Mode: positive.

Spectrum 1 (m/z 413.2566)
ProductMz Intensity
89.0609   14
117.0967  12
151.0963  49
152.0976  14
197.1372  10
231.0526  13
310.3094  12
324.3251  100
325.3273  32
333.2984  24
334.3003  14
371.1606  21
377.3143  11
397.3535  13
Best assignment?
Mass differences fit SO3 to 333.2984. No formula scored well. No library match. Elutes at 382 s.

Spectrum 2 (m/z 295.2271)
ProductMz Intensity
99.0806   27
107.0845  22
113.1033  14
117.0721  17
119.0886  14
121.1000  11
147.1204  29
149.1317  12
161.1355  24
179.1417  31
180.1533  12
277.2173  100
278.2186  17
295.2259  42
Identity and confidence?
Composition C18H31O3+; not identified further. Elutes at 380 s.

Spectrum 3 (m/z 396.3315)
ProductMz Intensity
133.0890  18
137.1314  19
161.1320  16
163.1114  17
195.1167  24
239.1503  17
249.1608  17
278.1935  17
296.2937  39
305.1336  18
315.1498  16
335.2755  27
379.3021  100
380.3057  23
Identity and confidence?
Composition C20H46NO6+; not identified further. A better scan would help confirm this. Some main peaks are unassigned, so the spectrum may be mixed. Elutes at 377 s.

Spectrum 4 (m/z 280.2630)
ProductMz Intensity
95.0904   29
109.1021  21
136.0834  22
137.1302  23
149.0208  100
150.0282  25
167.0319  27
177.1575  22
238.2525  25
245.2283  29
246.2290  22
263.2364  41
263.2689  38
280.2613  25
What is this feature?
Best ion formula, uncertain: C18H34NO+. Some main peaks are unassigned, so the spectrum may be mixed. Elutes at 424 s.

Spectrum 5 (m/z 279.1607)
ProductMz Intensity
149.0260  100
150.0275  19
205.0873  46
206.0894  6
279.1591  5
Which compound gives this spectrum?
Composition C16H23O4+; not identified further. A better scan would help confirm this. Some main peaks are unassigned, so the spectrum may be mixed. Elutes at 394 s.

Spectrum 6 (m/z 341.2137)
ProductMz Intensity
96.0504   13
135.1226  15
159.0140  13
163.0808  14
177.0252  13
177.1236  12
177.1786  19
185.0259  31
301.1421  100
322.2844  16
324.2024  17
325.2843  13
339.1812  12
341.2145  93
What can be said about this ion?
No formula scored well. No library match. Elutes at 391 s.

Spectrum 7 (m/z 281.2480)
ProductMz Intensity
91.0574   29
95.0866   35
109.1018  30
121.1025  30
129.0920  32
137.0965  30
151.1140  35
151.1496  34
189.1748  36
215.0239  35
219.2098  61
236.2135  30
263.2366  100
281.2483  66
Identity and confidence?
Composition C18H33O2+; not identified further. Elutes at 381 s.

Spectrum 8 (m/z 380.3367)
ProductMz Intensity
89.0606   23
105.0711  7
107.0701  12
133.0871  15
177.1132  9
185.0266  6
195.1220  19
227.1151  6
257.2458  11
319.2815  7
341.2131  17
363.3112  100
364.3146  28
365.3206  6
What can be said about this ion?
Tentatively 3,6,9,12-Tetraoxatetracosan-1-ol, CCCCCCCCCCCCOCCOCCOCCOCCO or a related isomer (C20H42O5, [M+NH4]+). A better scan would help confirm this. Confidence 0.69. Elutes at 416 s.
Candidates for C20H42O5 [M+NH4]+, with the chance of each: 3,6,9,12-Tetraoxatetracosan-1-ol, CCCCCCCCCCCCOCCOCCOCCOCCO 0.69; something else 0.31
Peaks: 363.3112 = C20H43O5+; 195.1220 = C8H19O5+; 107.0701 = C4H11O3+

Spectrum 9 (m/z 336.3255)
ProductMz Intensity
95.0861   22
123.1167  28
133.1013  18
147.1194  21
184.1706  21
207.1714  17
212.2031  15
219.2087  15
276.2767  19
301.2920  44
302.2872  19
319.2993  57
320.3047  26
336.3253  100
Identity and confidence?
Best ion formula, uncertain: C22H42NO+. A better scan would help confirm this. Elutes at 423 s.

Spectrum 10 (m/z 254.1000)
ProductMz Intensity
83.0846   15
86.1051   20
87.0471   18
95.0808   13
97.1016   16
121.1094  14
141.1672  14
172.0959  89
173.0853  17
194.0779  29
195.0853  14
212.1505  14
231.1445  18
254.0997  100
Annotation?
Best ion formula, uncertain: C10H17NNaO5+. Elutes at 421 s.

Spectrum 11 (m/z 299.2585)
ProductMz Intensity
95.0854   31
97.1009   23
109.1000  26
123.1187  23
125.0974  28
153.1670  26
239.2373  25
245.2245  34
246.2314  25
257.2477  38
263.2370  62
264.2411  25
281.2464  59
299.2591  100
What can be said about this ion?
Ion C18H35O3+, likely [M+H]+ of C18H34O3; structure open. Elutes at 418 s.

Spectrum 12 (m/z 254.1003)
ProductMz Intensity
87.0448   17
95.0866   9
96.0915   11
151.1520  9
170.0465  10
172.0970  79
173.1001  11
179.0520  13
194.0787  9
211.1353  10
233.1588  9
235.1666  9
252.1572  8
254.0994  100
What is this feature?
Best ion formula, uncertain: C10H17NNaO5+. Elutes at 420 s.

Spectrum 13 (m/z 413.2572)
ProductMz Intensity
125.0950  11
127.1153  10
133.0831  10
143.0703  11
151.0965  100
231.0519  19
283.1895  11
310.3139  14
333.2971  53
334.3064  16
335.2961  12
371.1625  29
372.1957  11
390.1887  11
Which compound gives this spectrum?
Tentatively 2-[2-(2-tridecoxyethoxy)ethoxy]ethyl hydrogen sulfate, CCCCCCCCCCCCCOCCOCCOCCOS(=O)(=O)O or a related isomer (C19H40O7S, [M+H]+). Elutes at 380 s.

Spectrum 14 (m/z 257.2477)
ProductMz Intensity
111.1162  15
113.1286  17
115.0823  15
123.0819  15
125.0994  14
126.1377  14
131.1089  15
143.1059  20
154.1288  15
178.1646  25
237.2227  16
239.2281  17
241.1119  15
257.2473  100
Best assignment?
Best ion formula, uncertain: C16H33O2+. Some main peaks are unassigned, so the spectrum may be mixed. Elutes at 376 s.

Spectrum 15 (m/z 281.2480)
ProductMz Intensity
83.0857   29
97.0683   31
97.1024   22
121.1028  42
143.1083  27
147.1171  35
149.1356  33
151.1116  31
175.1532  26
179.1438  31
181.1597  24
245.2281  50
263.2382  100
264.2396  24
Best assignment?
Composition C18H33O2+; not identified further. A better scan would help confirm this. Elutes at 421 s.

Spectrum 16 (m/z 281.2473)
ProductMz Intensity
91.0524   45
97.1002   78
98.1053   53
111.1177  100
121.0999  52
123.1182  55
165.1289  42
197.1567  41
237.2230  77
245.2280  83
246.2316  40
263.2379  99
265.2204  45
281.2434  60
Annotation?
Low-mass fragments fit 111.1177 C8H15+, 97.1002 C7H13+. No formula scored well. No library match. Elutes at 382 s.

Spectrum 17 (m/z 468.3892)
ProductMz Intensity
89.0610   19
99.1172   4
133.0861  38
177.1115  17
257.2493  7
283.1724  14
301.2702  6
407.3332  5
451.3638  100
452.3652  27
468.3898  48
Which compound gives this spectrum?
Tentatively Hexaethylene glycol monododecyl ether, CCCCCCCCCCCCOCCOCCOCCOCCOCCOCCO or a related isomer (C24H50O7, [M+NH4]+). Confidence 0.69. Elutes at 414 s.
Candidates for C24H50O7 [M+NH4]+, with the chance of each: Hexaethylene glycol monododecyl ether, CCCCCCCCCCCCOCCOCCOCCOCCOCCOCCO 0.69; something else 0.31
Peaks: 468.3898 = precursor; 451.3638 = C24H51O7+; 99.1172 = C7H15+

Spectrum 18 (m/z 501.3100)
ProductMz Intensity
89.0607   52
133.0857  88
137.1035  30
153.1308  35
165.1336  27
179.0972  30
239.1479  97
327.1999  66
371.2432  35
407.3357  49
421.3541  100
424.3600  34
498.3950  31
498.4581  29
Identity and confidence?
Best ion formula, uncertain: C23H49O9S+. A better scan would help confirm this. Elutes at 384 s.

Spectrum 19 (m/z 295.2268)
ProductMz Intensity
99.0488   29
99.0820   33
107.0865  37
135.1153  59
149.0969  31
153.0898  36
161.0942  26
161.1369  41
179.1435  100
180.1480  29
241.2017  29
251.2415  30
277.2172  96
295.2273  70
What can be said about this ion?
Composition C18H31O3+; not identified further. Elutes at 379 s.

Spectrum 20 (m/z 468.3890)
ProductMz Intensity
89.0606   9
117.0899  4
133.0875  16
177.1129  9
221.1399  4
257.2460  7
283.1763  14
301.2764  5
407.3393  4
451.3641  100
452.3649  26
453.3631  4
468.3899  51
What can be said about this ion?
Tentatively Hexaethylene glycol monododecyl ether, CCCCCCCCCCCCOCCOCCOCCOCCOCCOCCO or a related isomer (C24H50O7, [M+NH4]+). Confidence 0.69. Elutes at 413 s.
Candidates for C24H50O7 [M+NH4]+, with the chance of each: Hexaethylene glycol monododecyl ether, CCCCCCCCCCCCOCCOCCOCCOCCOCCOCCO 0.69; something else 0.31
Peaks: 468.3899 = precursor; 451.3641 = C24H51O7+; 407.3393 = C22H47O6+; 283.1763 = C12H27O7+; 257.2460 = C16H33O2+

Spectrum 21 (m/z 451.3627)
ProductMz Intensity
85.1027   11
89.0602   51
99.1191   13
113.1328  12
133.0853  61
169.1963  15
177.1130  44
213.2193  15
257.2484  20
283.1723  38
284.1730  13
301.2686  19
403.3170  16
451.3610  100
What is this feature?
Best ion formula, uncertain: C24H51O7+. A better scan would help confirm this. Elutes at 414 s.

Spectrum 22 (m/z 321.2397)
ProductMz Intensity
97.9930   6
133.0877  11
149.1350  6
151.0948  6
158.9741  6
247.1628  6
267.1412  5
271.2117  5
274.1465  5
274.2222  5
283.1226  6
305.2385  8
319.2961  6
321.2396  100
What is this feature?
Composition C18H34NaO3+; not identified further. This ion alone may not settle the call. Elutes at 418 s.

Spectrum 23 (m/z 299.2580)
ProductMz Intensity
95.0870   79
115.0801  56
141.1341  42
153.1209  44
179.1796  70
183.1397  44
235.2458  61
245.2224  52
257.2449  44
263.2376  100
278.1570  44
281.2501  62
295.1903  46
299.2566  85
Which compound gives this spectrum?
Composition C18H35O3+; not identified further. Elutes at 422 s.

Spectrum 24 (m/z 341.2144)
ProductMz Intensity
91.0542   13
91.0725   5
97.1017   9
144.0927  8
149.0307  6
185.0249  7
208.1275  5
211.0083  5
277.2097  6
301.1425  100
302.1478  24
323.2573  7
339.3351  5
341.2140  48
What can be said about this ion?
Low-mass fragments fit 97.1017 C7H13+, 91.0542 C7H7+. No formula scored well. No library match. Elutes at 393 s.

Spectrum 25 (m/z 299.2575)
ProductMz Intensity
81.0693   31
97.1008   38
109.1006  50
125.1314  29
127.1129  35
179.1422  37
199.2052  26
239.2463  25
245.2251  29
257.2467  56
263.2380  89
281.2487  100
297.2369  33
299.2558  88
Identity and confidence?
Ion C18H35O3+, likely [M+H]+ of C18H34O3; structure open. Elutes at 417 s.

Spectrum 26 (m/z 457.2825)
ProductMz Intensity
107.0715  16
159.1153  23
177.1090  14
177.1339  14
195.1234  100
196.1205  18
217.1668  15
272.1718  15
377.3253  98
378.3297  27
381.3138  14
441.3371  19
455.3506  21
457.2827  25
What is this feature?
Mass differences fit SO3 to 377.3253. No formula scored well. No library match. Elutes at 381 s.

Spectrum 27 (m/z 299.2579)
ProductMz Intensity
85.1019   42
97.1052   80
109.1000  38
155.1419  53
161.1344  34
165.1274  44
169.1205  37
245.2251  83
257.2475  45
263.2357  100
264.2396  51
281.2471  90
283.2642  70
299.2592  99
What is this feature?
Composition C18H35O3+; not identified further. Some main peaks are unassigned, so the spectrum may be mixed. Elutes at 419 s.

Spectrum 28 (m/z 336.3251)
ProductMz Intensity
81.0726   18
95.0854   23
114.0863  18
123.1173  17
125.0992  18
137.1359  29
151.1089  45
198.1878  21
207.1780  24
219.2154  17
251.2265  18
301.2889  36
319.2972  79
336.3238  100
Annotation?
Best ion formula, uncertain: C22H42NO+. A better scan would help confirm this. Some main peaks are unassigned, so the spectrum may be mixed. Elutes at 425 s.

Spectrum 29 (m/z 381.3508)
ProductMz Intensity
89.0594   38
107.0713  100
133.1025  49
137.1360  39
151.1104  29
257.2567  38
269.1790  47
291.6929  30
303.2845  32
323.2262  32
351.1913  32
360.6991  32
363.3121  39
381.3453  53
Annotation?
Low-mass fragments fit 107.0713 C4H11O3+, 89.0594 C4H9O2+. No formula scored well. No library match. Elutes at 423 s.

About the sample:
Species: Homo sapiens
Instrument: maXis
Preparation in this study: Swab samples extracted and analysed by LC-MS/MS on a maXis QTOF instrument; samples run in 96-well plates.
Material: skin of right hand
Study: Amazon skin and environmental samples
